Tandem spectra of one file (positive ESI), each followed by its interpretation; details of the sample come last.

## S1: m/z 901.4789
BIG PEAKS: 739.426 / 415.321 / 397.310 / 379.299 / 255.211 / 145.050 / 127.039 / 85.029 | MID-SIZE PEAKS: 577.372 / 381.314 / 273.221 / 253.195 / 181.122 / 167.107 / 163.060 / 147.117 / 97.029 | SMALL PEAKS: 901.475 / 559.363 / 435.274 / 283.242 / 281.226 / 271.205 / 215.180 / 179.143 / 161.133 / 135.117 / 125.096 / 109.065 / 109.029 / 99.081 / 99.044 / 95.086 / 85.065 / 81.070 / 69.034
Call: [M+H-H2O]+ of C45H74O19; a weak lead is C=C(CCC1(O)OC2CC3C4CCC5CC(OC6OC(CO)C(O)C(O)C6OC6OC(CO)C(O)C(O)C6O)CCC5(C)C4CCC3(C)C2C1C)COC1OC(CO)C(O)C(O)C1O or something close to it. Class: Steroids and steroid derivatives. Estimated probability 0.50. Elutes at 4.7 min.
Peak formulas, by exact mass: 901.475 C45H73O18+ precursor; 739.426 C39H63O13+; 577.372 C33H53O8+; 435.274 C25H39O6+; 415.321 C27H43O3+; 397.310 C27H41O2+; 381.314 C27H41O+; 379.299 C27H39O+; 281.226 C21H29+; 273.221 C19H29O+; 255.211 C19H27+; 253.195 C19H25+; 181.122 C11H17O2+; 167.107 C10H15O2+; 163.060 C6H11O5+; 147.117 C11H15+; 145.050 C6H9O4+; 127.039 C6H7O3+; 109.029 C6H5O2+; 99.081 C6H11O+; 97.029 C5H5O2+; 85.065 C5H9O+; 85.029 C4H5O2+; 69.034 C4H5O+

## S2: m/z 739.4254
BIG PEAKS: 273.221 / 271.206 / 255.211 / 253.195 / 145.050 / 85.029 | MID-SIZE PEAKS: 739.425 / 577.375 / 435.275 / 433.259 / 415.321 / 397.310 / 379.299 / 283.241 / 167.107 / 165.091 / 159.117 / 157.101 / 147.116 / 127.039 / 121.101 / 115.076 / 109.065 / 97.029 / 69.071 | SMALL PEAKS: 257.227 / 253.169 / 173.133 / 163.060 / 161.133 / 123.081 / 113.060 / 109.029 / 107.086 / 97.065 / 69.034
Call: [M+H]+ of C39H62O13; a weak lead is Melongoside F, CC1CCC2(OC1)OC1CC3C4CC=C5CC(OC6OC(CO)C(O)C(O)C6OC6OC(CO)C(O)C(O)C6O)CCC5(C)C4CCC3(C)C1C2C or something close to it. Estimated probability 0.51. Elutes at 4.8 min.
Peak formulas, by exact mass: 739.425 C39H63O13+ precursor; 577.375 C33H53O8+; 435.275 C25H39O6+; 433.259 C25H37O6+; 415.321 C27H43O3+; 397.310 C27H41O2+; 379.299 C27H39O+; 283.241 C21H31+; 273.221 C19H29O+; 271.206 C19H27O+; 255.211 C19H27+; 253.195 C19H25+; 173.133 C13H17+; 167.107 C10H15O2+; 165.091 C10H13O2+; 163.060 C6H11O5+; 161.133 C12H17+; 159.117 C12H15+; 157.101 C12H13+; 147.116 C11H15+; 145.050 C6H9O4+; 127.039 C6H7O3+; 123.081 C8H11O+; 121.101 C9H13+; 115.076 C6H11O2+; 109.065 C7H9O+; 97.029 C5H5O2+; 85.029 C4H5O2+; 69.071 C5H9+; 69.034 C4H5O+

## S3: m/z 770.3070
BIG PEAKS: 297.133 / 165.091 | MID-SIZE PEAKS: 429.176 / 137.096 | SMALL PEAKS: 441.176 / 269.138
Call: Likely formula C32H48O20 ([M+NH4]+, ion C32H52NO20+). Estimated probability 0.84. Elutes at 4.6 min.
Peak formulas, by exact mass: 429.176 C20H29O10+; 297.133 C15H21O6+; 165.091 C10H13O2+; 137.096 C9H13O+

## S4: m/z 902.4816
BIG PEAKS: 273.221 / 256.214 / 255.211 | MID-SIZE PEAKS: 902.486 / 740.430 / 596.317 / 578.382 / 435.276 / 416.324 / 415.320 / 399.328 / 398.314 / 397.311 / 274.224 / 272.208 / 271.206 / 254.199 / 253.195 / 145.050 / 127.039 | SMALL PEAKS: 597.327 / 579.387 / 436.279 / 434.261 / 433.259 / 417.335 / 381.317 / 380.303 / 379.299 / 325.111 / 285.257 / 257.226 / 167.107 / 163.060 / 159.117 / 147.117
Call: Composition C45H73O18+; not identified further. The selected precursor is its M+1 isotope peak. Estimated probability 0.98. Elutes at 4.9 min.

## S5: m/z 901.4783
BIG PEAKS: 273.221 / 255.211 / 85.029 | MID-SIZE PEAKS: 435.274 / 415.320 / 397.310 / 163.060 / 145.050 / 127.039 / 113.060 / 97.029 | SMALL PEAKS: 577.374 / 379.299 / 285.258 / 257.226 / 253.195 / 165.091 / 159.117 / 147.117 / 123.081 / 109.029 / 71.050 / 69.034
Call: [M+H-H2O]+ of C45H74O19; a weak lead is C=C(CCC1(O)OC2CC3C4CCC5CC(OC6OC(CO)C(O)C(O)C6OC6OC(CO)C(O)C(O)C6O)CCC5(C)C4CCC3(C)C2C1C)COC1OC(CO)C(O)C(O)C1O or something close to it. Estimated probability 0.50. Elutes at 4.9 min.
Peak formulas, by exact mass: 435.274 C25H39O6+; 415.320 C27H43O3+; 397.310 C27H41O2+; 273.221 C19H29O+; 255.211 C19H27+; 165.091 C10H13O2+; 163.060 C6H11O5+; 147.117 C11H15+; 145.050 C6H9O4+; 127.039 C6H7O3+; 113.060 C6H9O2+; 97.029 C5H5O2+; 85.029 C4H5O2+

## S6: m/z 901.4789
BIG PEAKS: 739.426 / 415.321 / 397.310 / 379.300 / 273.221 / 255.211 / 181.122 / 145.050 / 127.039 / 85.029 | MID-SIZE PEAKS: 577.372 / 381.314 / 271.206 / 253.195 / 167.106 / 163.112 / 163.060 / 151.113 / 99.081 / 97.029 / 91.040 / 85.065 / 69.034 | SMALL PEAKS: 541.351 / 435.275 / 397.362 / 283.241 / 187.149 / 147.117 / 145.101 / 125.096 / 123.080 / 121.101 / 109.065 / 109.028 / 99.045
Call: [M+H-H2O]+ of C45H74O19; a weak lead is C=C(CCC1(O)OC2CC3C4CCC5CC(OC6OC(CO)C(O)C(O)C6OC6OC(CO)C(O)C(O)C6O)CCC5(C)C4CCC3(C)C2C1C)COC1OC(CO)C(O)C(O)C1O or something close to it. Estimated probability 0.50. Elutes at 4.7 min.
Peak formulas, by exact mass: 739.426 C39H63O13+; 577.372 C33H53O8+; 541.351 C33H49O6+; 435.275 C25H39O6+; 415.321 C27H43O3+; 397.310 C27H41O2+; 381.314 C27H41O+; 379.300 C27H39O+; 273.221 C19H29O+; 271.206 C19H27O+; 255.211 C19H27+; 253.195 C19H25+; 181.122 C11H17O2+; 167.106 C10H15O2+; 163.112 C11H15O+; 163.060 C6H11O5+; 151.113 C10H15O+; 147.117 C11H15+; 145.101 C11H13+; 145.050 C6H9O4+; 127.039 C6H7O3+; 125.096 C8H13O+; 121.101 C9H13+; 109.065 C7H9O+; 109.028 C6H5O2+; 99.081 C6H11O+; 99.045 C5H7O2+; 97.029 C5H5O2+; 91.040 C3H7O3+; 85.065 C5H9O+; 85.029 C4H5O2+; 69.034 C4H5O+

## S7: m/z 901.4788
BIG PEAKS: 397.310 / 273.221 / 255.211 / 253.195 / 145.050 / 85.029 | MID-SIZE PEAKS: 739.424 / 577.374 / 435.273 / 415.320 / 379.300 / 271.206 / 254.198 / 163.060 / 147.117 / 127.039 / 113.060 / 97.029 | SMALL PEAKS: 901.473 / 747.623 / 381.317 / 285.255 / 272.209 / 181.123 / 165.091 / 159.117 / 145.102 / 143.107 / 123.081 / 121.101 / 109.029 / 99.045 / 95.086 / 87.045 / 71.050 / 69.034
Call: [M+H-H2O]+ of C45H74O19; a weak lead is C=C(CCC1(O)OC2CC3C4CCC5CC(OC6OC(CO)C(O)C(O)C6OC6OC(CO)C(O)C(O)C6O)CCC5(C)C4CCC3(C)C2C1C)COC1OC(CO)C(O)C(O)C1O or something close to it. Estimated probability 0.50. Elutes at 4.8 min.
Peak formulas, by exact mass: 901.473 C45H73O18+ precursor; 739.424 C39H63O13+; 577.374 C33H53O8+; 435.273 C25H39O6+; 415.320 C27H43O3+; 397.310 C27H41O2+; 379.300 C27H39O+; 273.221 C19H29O+; 271.206 C19H27O+; 255.211 C19H27+; 253.195 C19H25+; 165.091 C10H13O2+; 163.060 C6H11O5+; 147.117 C11H15+; 145.050 C6H9O4+; 127.039 C6H7O3+; 113.060 C6H9O2+; 97.029 C5H5O2+; 85.029 C4H5O2+; 69.034 C4H5O+

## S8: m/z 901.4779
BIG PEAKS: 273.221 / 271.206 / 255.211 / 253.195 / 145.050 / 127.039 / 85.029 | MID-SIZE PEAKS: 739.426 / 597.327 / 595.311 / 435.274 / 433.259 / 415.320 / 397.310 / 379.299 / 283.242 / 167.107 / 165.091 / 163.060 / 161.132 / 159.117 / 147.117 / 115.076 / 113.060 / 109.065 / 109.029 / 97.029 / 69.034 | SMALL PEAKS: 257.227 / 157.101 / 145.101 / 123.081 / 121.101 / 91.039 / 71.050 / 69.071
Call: [M+H-H2O]+ of C45H74O19; a weak lead is C=C(CCC1(O)OC2CC3C4CCC5CC(OC6OC(CO)C(O)C(O)C6OC6OC(CO)C(O)C(O)C6O)CCC5(C)C4CCC3(C)C2C1C)COC1OC(CO)C(O)C(O)C1O or something close to it. Estimated probability 0.50. Elutes at 4.8 min.
Peak formulas, by exact mass: 739.426 C39H63O13+; 597.327 C31H49O11+; 595.311 C31H47O11+; 435.274 C25H39O6+; 433.259 C25H37O6+; 415.320 C27H43O3+; 397.310 C27H41O2+; 379.299 C27H39O+; 283.242 C21H31+; 273.221 C19H29O+; 271.206 C19H27O+; 257.227 C19H29+; 255.211 C19H27+; 253.195 C19H25+; 167.107 C10H15O2+; 165.091 C10H13O2+; 163.060 C6H11O5+; 161.132 C12H17+; 159.117 C12H15+; 147.117 C11H15+; 145.101 C11H13+; 145.050 C6H9O4+; 127.039 C6H7O3+; 123.081 C8H11O+; 121.101 C9H13+; 115.076 C6H11O2+; 113.060 C6H9O2+; 109.065 C7H9O+; 109.029 C6H5O2+; 97.029 C5H5O2+; 91.039 C3H7O3+; 85.029 C4H5O2+; 69.034 C4H5O+

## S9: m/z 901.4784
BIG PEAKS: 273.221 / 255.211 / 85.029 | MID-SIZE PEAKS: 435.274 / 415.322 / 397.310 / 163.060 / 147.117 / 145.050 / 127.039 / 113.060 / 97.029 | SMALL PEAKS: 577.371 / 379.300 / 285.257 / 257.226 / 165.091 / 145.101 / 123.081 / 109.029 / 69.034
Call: [M+H-H2O]+ of C45H74O19; a weak lead is C=C(CCC1(O)OC2CC3C4CCC5CC(OC6OC(CO)C(O)C(O)C6OC6OC(CO)C(O)C(O)C6O)CCC5(C)C4CCC3(C)C2C1C)COC1OC(CO)C(O)C(O)C1O or something close to it. Estimated probability 0.50. Elutes at 4.9 min.
Peak formulas, by exact mass: 435.274 C25H39O6+; 415.322 C27H43O3+; 397.310 C27H41O2+; 273.221 C19H29O+; 255.211 C19H27+; 165.091 C10H13O2+; 163.060 C6H11O5+; 147.117 C11H15+; 145.050 C6H9O4+; 127.039 C6H7O3+; 113.060 C6H9O2+; 97.029 C5H5O2+; 85.029 C4H5O2+

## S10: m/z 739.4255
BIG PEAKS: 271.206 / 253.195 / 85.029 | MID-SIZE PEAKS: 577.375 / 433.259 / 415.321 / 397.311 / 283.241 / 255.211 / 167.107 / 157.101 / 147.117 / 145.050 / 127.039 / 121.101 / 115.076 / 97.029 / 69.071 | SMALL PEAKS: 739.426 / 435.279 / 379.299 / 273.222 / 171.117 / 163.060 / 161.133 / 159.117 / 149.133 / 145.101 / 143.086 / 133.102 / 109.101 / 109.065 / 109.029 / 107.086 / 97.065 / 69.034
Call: Likely formula C39H62O13 ([M+H]+, ion C39H63O13+). Estimated probability 0.77. Elutes at 4.8 min.
Structure candidates, most likely first: Funkioside C, CC1CCC2(OC1)OC1CC3C4CC=C5CC(OC6OC(CO)C(OC7OC(CO)C(O)C(O)C7O)C(O)C6O)CCC5(C)C4CCC3(C)C1C2C as [M+H]+ (0.09); CC(CCC1(O)OC2CC3C4CC=C5CC(OC6OC(CO)C(O)C(O)C6O)CCC5(C)C4CCC3(C)C2C1C)COC1OC(CO)C(O)C(O)C1O as [M+H-H2O]+ (0.08); Melongoside F, CC1CCC2(OC1)OC1CC3C4CC=C5CC(OC6OC(CO)C(O)C(O)C6OC6OC(CO)C(O)C(O)C6O)CCC5(C)C4CCC3(C)C1C2C as [M+H]+ (0.05); something else (0.78)
Peak formulas, by exact mass: 739.426 C39H63O13+ precursor; 577.375 C33H53O8+; 433.259 C25H37O6+; 415.321 C27H43O3+; 397.311 C27H41O2+; 379.299 C27H39O+; 283.241 C21H31+; 271.206 C19H27O+; 255.211 C19H27+; 253.195 C19H25+; 167.107 C10H15O2+; 159.117 C12H15+; 157.101 C12H13+; 147.117 C11H15+; 145.101 C11H13+; 145.050 C6H9O4+; 127.039 C6H7O3+; 121.101 C9H13+; 115.076 C6H11O2+; 109.065 C7H9O+; 97.065 C6H9O+; 97.029 C5H5O2+; 85.029 C4H5O2+; 69.071 C5H9+

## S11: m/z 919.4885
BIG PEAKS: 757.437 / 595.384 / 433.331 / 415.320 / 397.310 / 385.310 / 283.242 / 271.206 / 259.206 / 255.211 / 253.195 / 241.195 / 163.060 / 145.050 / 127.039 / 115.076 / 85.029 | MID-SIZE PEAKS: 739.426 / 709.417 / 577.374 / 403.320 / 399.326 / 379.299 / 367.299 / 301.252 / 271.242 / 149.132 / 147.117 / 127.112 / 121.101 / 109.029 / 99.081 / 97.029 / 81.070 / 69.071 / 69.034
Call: Likely formula C45H74O19 ([M+H]+, ion C45H75O19+). Estimated probability 0.83. Elutes at 4.9 min.
Peak formulas, by exact mass: 757.437 C39H65O14+; 739.426 C39H63O13+; 709.417 C38H61O12+; 595.384 C33H55O9+; 577.374 C33H53O8+; 433.331 C27H45O4+; 415.320 C27H43O3+; 403.320 C26H43O3+; 399.326 C27H43O2+; 397.310 C27H41O2+; 385.310 C26H41O2+; 379.299 C27H39O+; 367.299 C26H39O+; 301.252 C21H33O+; 283.242 C21H31+; 271.242 C20H31+; 271.206 C19H27O+; 259.206 C18H27O+; 255.211 C19H27+; 253.195 C19H25+; 241.195 C18H25+; 163.060 C6H11O5+; 149.132 C11H17+; 147.117 C11H15+; 145.050 C6H9O4+; 127.112 C8H15O+; 127.039 C6H7O3+; 121.101 C9H13+; 115.076 C6H11O2+; 109.029 C6H5O2+; 99.081 C6H11O+; 97.029 C5H5O2+; 85.029 C4H5O2+; 81.070 C6H9+; 69.071 C5H9+; 69.034 C4H5O+

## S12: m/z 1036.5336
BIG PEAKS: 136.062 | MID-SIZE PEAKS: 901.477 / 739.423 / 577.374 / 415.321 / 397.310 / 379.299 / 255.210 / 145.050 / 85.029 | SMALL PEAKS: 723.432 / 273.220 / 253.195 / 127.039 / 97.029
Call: Composition C49H82NO22+; not identified further. A better scan would help confirm this. Elutes at 4.7 min.

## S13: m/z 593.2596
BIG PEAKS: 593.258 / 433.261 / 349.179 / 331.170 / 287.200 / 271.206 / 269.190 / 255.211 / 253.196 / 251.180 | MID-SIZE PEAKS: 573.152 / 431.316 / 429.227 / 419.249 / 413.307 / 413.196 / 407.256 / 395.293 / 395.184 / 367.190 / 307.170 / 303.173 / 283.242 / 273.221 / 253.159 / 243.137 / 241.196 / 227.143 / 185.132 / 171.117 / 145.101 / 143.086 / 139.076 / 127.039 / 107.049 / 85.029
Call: Tentative composition C30H41O12+. Class: Steroids and steroid derivatives. Estimated probability 0.58. Elutes at 4.7 min.
Peak formulas, by exact mass: 593.258 C30H41O12+ precursor; 433.261 C25H37O6+; 429.227 C25H33O6+; 413.196 C24H29O6+; 367.190 C23H27O4+; 349.179 C23H25O3+; 307.170 C21H23O2+; 303.173 C22H23O+; 287.200 C19H27O2+; 283.242 C21H31+; 273.221 C19H29O+; 271.206 C19H27O+; 269.190 C19H25O+; 255.211 C19H27+; 253.196 C19H25+; 253.159 C18H21O+; 251.180 C19H23+; 243.137 C16H19O2+; 241.196 C18H25+; 227.143 C16H19O+; 185.132 C14H17+; 171.117 C13H15+; 145.101 C11H13+; 143.086 C11H11+; 139.076 C8H11O2+; 127.039 C6H7O3+; 107.049 C7H7O+; 85.029 C4H5O2+

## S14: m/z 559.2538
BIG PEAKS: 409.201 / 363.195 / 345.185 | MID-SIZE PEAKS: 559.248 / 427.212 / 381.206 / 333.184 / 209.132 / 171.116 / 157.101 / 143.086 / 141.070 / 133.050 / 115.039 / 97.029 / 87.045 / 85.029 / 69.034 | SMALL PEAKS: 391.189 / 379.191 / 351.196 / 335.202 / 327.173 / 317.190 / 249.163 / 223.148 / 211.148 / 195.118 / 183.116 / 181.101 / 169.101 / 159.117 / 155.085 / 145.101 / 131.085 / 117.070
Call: Tentative composition C30H39O10+. Estimated probability 0.89. Elutes at 4.9 min.
Peak formulas, by exact mass: 427.212 C25H31O6+; 409.201 C25H29O5+; 381.206 C24H29O4+; 363.195 C24H27O3+; 351.196 C23H27O3+; 345.185 C24H25O2+; 335.202 C23H27O2+; 333.184 C23H25O2+; 249.163 C19H21+; 209.132 C16H17+; 171.116 C13H15+; 169.101 C13H13+; 159.117 C12H15+; 157.101 C12H13+; 145.101 C11H13+; 143.086 C11H11+; 141.070 C11H9+; 133.050 C5H9O4+; 115.039 C5H7O3+; 97.029 C5H5O2+; 87.045 C4H7O2+; 85.029 C4H5O2+; 69.034 C4H5O+

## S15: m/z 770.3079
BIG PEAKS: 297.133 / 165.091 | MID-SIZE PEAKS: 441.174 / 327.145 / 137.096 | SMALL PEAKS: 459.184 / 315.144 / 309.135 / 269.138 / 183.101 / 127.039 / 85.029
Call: Likely formula C32H48O20 ([M+NH4]+, ion C32H52NO20+). Estimated probability 0.86. Elutes at 4.6 min.
Peak formulas, by exact mass: 441.174 C21H29O10+; 327.145 C16H23O7+; 315.144 C15H23O7+; 297.133 C15H21O6+; 165.091 C10H13O2+; 137.096 C9H13O+; 127.039 C6H7O3+

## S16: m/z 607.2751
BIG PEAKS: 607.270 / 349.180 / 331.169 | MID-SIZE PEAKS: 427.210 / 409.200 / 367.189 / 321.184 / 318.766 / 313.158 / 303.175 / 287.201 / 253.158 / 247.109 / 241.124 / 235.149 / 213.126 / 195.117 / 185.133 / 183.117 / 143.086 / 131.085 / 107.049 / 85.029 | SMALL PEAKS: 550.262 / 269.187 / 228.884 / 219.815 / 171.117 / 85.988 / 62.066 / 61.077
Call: Likely formula C31H42O12 ([M+H]+, ion C31H43O12+). Estimated probability 0.74. Elutes at 4.7 min.
Structure candidates for C31H42O12 [M+H]+, most likely first: CC(=O)OCC12C(OC(C)=O)CC(OC(C)=O)CC1(O)CCC1C2C(OC(C)=O)CC2(C)C(C3=CC(=O)OC3)CCC12O (0.14); CC(=O)OC1CC2(O)C3CCC4CC5OC6OC(CO)CC(O)C6(O)OC5CC4(C=O)C3CCC2(C)C1C1=CC(=O)OC1 (0.08); CC(=O)OC1CC2CCC3C(C(=O)CC4(C)C(C5=CC(=O)OC5)=CCC34OC3OC(CO)C(O)C(O)C3O)C2(C)CC1O (in silico) (0.03); something else (0.75)
Peak formulas, by exact mass: 607.270 C31H43O12+ precursor; 427.210 C25H31O6+; 409.200 C25H29O5+; 367.189 C23H27O4+; 349.180 C23H25O3+; 331.169 C23H23O2+; 321.184 C22H25O2+; 313.158 C23H21O+; 303.175 C22H23O+; 287.201 C19H27O2+; 253.158 C18H21O+; 235.149 C18H19+; 195.117 C15H15+; 185.133 C14H17+; 183.117 C14H15+; 171.117 C13H15+; 143.086 C11H11+; 131.085 C10H11+; 107.049 C7H7O+; 85.029 C4H5O2+

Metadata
Species: Gaultheria procumbens
Mass spectrometer: Orbitrap Fusion
Setting: botanical garden, adult live plants
Material: leaf
Title: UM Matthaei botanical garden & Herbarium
